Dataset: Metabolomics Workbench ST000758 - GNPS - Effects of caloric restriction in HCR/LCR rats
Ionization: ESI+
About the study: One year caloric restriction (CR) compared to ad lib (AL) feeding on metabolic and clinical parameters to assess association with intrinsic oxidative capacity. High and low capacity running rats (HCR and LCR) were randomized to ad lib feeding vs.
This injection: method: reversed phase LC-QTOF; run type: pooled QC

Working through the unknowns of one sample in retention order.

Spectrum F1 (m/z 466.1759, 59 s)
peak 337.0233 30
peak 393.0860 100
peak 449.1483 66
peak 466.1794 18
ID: Tentative formulas, best first: C28H24N3O4+ 0.78. Under C28H24N3O4+: assigned ions: 449.1483 C28H21N2O4+, 393.0860 C24H13N2O4+.

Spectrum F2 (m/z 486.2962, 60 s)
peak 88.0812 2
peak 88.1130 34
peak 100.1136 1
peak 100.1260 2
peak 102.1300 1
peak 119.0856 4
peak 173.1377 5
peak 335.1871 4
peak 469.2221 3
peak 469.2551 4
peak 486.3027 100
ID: Fragments with one fitting formula: 119.0856 C9H11+, 88.1130 C5H14N+.

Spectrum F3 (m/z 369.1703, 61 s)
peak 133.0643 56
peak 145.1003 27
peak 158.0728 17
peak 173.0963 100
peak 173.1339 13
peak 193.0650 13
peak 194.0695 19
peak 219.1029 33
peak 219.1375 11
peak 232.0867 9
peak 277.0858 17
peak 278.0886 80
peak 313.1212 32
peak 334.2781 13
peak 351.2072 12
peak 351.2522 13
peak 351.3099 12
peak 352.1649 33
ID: Best ion formula, uncertain: C22H25O5+. A better scan would help confirm this.

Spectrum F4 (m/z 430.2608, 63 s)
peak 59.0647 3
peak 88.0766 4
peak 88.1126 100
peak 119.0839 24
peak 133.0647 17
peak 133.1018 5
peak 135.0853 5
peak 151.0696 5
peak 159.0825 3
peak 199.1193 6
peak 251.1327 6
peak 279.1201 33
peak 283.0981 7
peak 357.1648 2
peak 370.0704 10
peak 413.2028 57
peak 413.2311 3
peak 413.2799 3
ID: Fragments with one fitting formula: 133.1018 C10H13+, 88.1126 C5H14N+.

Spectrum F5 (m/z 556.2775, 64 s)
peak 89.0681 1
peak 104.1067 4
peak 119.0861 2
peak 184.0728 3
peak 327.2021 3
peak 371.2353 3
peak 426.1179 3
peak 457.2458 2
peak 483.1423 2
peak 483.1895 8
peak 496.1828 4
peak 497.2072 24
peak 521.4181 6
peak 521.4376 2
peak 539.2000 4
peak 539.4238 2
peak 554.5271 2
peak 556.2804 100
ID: Losses from the precursor: C3H9N to 497.2072. Fragments with one fitting formula: 119.0861 C9H11+, 104.1067 C5H14NO+.

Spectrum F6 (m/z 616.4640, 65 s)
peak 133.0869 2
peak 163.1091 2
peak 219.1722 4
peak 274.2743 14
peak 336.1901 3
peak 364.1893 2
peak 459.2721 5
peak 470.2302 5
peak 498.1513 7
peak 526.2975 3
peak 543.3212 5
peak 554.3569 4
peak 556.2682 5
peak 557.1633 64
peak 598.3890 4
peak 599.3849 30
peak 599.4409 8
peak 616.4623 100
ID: Composition C30H66NO11+; not identified further. A better scan would help confirm this.

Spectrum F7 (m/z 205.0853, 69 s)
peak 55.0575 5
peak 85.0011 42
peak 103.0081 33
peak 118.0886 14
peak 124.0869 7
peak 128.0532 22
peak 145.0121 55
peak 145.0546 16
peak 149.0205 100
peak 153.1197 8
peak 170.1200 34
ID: Composition C12H13O3+; not identified further. A better scan would help confirm this. Much of the strong signal is not assigned to this ion.

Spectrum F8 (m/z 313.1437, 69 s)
peak 65.0407 4
peak 91.0549 79 C7H7+
peak 121.0303 3
peak 149.0227 100 C8H5O3+ loss of C11H16O
peak 205.0880 30
peak 215.1437 5 C15H19O+ loss of C4H2O3
peak 239.0712 4
peak 277.2134 4
peak 296.2526 5
peak 313.1461 29 C19H21O4+ (precursor)
ID: [M+H]+ of C19H20O4; probably Benzyl butyl phthalate, CCCCOC(=O)c1ccccc1C(=O)OCc1ccccc1 or a near isomer. Likely class: Benzene and substituted derivatives. (p = 0.81).
Ranked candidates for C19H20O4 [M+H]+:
  Benzyl butyl phthalate, CCCCOC(=O)c1ccccc1C(=O)OCc1ccccc1 45%
  something else 55%
